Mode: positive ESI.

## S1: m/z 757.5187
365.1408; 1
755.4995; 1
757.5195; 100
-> Best ion formula, uncertain: C43H75NaO7P+. Another ion of the same compound would help confirm this. Retention time: 9.4 min.

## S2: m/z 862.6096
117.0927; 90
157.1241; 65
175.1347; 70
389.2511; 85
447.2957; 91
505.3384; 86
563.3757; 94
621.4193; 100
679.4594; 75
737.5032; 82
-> Fragments with one fitting formula: 157.1241 C9H17O2+. Retention time: 10.2 min.

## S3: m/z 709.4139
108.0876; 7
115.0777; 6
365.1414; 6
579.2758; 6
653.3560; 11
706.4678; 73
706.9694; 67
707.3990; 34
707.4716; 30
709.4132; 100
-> Precursor loses C4H8 to 653.3560. Retention time: 9.3 min.

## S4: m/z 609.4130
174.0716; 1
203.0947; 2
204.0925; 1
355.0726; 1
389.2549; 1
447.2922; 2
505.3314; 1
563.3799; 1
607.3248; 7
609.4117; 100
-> Reads as siloxane background ion. A better scan would help confirm this. (p = 0.93). Retention time: 10.5 min.

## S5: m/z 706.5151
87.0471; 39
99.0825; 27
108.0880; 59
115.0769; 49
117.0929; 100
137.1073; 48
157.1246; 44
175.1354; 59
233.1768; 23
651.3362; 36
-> Fragments with one fitting formula: 117.0929 C6H13O2+, 99.0825 C6H11O+. Retention time: 9.3 min.

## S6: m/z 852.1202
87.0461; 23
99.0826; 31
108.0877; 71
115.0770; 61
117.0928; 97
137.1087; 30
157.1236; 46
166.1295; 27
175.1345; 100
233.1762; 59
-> Fragments with one fitting formula: 137.1087 C8H13N2+, 117.0928 C6H13O2+, 87.0461 C4H7O2+. Retention time: 10.3 min.

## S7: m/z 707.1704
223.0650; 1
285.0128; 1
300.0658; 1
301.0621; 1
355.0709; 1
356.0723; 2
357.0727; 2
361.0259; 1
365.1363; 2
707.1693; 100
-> Reads as siloxane background ion. A better scan would help confirm this. (p = 0.93). Retention time: 9.5 min.

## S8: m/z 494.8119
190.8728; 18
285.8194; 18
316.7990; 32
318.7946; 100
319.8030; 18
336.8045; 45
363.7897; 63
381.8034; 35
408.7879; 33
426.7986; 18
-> Reads as inorganic or metal-containing ion. (p = 0.80). Retention time: 10.4 min.

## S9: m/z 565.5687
184.8885; 11
281.2965; 28 <C18H37N2+>
282.2805; 84 <C18H36NO+>
283.2852; 24
299.3087; 23 <C18H39N2O+>
309.3305; 15 <C20H41N2+>
310.3144; 100 <C20H40NO+>
311.3172; 39
327.3399; 22 <C20H43N2O+>
565.5704; 12 <C36H73N2O2+ precursor>
-> Likely N-[2-(hexadecanoylamino)ethyl]octadecanamide, CCCCCCCCCCCCCCCCCC(=O)NCCNC(=O)CCCCCCCCCCCCCCC or a close isomer (C36H72N2O2, [M+H]+). Class: Fatty Acyls. (p = 0.73). Retention time: 9.5 min.
Structure candidates for C36H72N2O2 [M+H]+, most likely first: 73% N-[2-(hexadecanoylamino)ethyl]octadecanamide, CCCCCCCCCCCCCCCCCC(=O)NCCNC(=O)CCCCCCCCCCCCCCC; 27% other

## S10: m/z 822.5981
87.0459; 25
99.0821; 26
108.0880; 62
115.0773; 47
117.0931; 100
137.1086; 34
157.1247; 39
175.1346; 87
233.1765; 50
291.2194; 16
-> Fragments with one fitting formula: 137.1086 C8H13N2+, 115.0773 C6H11O2+, 87.0459 C4H7O2+. Retention time: 10.1 min.

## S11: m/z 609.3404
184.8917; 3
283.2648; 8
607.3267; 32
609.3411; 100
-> Best ion formula, uncertain: C34H50NaO8+. Retention time: 9.7 min.

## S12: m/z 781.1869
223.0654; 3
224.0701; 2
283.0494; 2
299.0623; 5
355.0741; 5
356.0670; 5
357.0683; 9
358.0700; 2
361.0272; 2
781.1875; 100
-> Reads as siloxane background ion. A better scan would help confirm this. (p = 0.92). Retention time: 10.1 min.

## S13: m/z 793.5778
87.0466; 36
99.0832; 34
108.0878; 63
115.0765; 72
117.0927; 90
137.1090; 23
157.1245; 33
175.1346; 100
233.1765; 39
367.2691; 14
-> Fragments with one fitting formula: 157.1245 C9H17O2+, 137.1090 C8H13N2+. Retention time: 9.9 min.

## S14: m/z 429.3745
95.0880; 9
135.1179; 7 <C10H15+>
145.1035; 10
157.1020; 8 <C12H13+>
159.1187; 9 <C12H15+>
175.1138; 17 <C12H15O+>
393.3555; 12 <C29H45+ (loss of 2 H2O)>
411.3641; 20 <C29H47O+ (loss of H2O)>
412.3680; 10
429.3740; 100 <C29H49O2+ precursor>
-> Tentatively CCC(CCC(C)C1CCC2C3C(=O)C=C4CC(O)CCC4(C)C3CCC12C)C(C)C or a related isomer (C29H48O2, [M+H]+). Class: Steroids and steroid derivatives. (p = 0.51). Retention time: 9.4 min.
Structure candidates for C29H48O2 [M+H]+, most likely first: 35% CCC(CCC(C)C1CCC2C3C(=O)C=C4CC(O)CCC4(C)C3CCC12C)C(C)C; 7% CCC(CCC(C)C1CCC2C3C(C=O)=C4CC(O)CCC4(C)C3CCC12C)C(C)C; 5% Stigmastane-3,6-dione, CCC(CCC(C)C1CCC2C3CC(=O)C4CC(=O)CCC4(C)C3CCC12C)C(C)C; 53% other

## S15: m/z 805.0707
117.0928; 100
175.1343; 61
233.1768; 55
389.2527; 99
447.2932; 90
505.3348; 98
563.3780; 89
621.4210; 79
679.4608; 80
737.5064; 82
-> Fragments with one fitting formula: 117.0928 C6H13O2+. Retention time: 9.8 min.

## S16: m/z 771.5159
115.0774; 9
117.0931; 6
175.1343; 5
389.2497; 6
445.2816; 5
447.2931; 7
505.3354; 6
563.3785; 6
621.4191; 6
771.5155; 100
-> Fragments with one fitting formula: 117.0931 C6H13O2+, 115.0774 C6H11O2+. Retention time: 9.7 min.

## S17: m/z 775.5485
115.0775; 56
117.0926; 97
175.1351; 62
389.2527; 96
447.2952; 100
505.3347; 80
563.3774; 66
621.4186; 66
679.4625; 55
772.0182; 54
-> Unassigned. Retention time: 9.7 min.

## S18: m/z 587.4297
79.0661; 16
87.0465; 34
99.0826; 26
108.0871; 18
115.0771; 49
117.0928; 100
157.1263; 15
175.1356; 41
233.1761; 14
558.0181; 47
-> Fragments with one fitting formula: 117.0928 C6H13O2+, 115.0771 C6H11O2+. Retention time: 10.5 min.

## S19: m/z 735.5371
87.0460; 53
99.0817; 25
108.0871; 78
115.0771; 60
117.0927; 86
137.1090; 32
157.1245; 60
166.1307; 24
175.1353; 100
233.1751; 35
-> Best ion formula, uncertain: C41H77NaO7P+. Another ion of the same compound would help confirm this. Retention time: 9.4 min.

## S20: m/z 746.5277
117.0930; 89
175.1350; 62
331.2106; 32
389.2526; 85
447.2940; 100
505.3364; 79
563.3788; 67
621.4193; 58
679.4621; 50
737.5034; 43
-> Fragments with one fitting formula: 117.0930 C6H13O2+. Retention time: 9.4 min.

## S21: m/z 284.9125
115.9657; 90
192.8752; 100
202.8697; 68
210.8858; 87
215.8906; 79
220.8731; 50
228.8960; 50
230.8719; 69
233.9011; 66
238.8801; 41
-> Reads as inorganic or metal-containing ion. A better scan would help confirm this. (p = 0.78). Retention time: 10.6 min.

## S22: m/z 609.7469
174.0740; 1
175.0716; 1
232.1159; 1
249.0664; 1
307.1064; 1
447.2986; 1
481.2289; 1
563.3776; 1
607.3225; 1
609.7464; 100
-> Reads as siloxane background ion. A better scan would help confirm this. (p = 0.93). Retention time: 10.5 min.

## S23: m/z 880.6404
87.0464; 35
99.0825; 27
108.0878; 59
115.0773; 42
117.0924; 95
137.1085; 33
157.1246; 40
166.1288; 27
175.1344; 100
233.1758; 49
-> Fragments with one fitting formula: 137.1085 C8H13N2+, 115.0773 C6H11O2+, 99.0825 C6H11O+. Retention time: 10.6 min.

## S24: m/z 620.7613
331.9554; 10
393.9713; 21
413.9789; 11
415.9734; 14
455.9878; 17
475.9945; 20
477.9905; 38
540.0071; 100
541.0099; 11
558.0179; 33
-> Reads as inorganic or metal-containing ion. (p = 0.80). Retention time: 10.7 min.

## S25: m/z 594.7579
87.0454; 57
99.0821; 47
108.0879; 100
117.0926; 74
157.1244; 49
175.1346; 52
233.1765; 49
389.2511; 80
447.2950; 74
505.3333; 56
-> Fragments with one fitting formula: 157.1244 C9H17O2+, 87.0454 C4H7O2+. Retention time: 10.5 min.

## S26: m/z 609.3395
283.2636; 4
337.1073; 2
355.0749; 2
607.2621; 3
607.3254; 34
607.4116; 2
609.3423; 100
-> Best ion formula, uncertain: C34H50NaO8+. A better scan would help confirm this. Retention time: 10.2 min.

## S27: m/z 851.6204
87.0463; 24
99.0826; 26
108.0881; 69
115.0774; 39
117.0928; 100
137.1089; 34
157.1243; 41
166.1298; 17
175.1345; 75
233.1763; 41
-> Fragments with one fitting formula: 157.1243 C9H17O2+, 137.1089 C8H13N2+, 117.0928 C6H13O2+, 115.0774 C6H11O2+. Retention time: 10.3 min.

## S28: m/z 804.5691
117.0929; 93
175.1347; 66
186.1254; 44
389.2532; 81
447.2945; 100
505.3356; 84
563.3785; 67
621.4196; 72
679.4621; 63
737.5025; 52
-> Fragments with one fitting formula: 117.0929 C6H13O2+. Retention time: 9.8 min.

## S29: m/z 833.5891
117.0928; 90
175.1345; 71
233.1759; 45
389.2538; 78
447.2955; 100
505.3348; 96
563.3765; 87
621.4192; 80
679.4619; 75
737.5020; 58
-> Fragments with one fitting formula: 117.0928 C6H13O2+. Retention time: 10.1 min.

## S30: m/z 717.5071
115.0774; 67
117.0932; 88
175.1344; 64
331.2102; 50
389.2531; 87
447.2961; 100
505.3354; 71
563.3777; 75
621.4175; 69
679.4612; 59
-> Fragments with one fitting formula: 115.0774 C6H11O2+. Retention time: 9.3 min.

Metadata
Source: Homo sapiens
MS platform: maXis
Treatment: after probiotic supplement
Method: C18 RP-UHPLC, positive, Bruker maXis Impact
Clinical group: pregnant
Material: rectal swab
Dataset: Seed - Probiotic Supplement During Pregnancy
